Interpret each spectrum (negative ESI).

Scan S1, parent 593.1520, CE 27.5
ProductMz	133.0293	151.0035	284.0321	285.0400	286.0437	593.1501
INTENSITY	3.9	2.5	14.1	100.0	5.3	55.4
annotation	-	-	C15H8O6-•	C15H9O6-	-	precursor
Annotation: [M-H]- of C27H30O15; a weak lead is Veronicastroside, CC1OC(OC2C(Oc3cc(O)c4c(=O)cc(-c5ccc(O)c(O)c5)oc4c3)OC(CO)C(O)C2O)C(O)C(O)C1O or something close to it. Likely class: Flavonoids. (p = 0.59).
Structure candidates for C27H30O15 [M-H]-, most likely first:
- Veronicastroside, CC1OC(OC2C(Oc3cc(O)c4c(=O)cc(-c5ccc(O)c(O)c5)oc4c3)OC(CO)C(O)C2O)C(O)C(O)C1O, p=59%
- none of these, p=41%

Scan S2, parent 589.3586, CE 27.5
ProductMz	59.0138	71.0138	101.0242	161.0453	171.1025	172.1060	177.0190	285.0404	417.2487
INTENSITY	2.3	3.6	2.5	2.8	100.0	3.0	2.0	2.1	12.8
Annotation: Ranked ion formulas (unconfirmed): C30H53O11- (score 0.88, explains 85%). Under C30H53O11-: peaks explained: 417.2487 C21H37O8-, 171.1025 C9H15O3-.

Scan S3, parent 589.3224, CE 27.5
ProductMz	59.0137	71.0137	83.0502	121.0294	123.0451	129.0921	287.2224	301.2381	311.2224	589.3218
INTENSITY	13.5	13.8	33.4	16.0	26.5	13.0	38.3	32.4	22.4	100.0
annotation	C2H3O2-	C3H3O2-	C5H7O-	C7H5O2-	C7H7O2-	C7H13O2-	C16H31O4-	C17H33O4-	C18H31O4-	precursor
Annotation: Best ion formula, uncertain: C29H49O12-. (p = 0.58).

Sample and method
Organism listed for the study: Salix chienii
Acquired on: Q Exactive
Dataset: Reference metabolome of Salix chienii, several tissues, redundant spectra removed
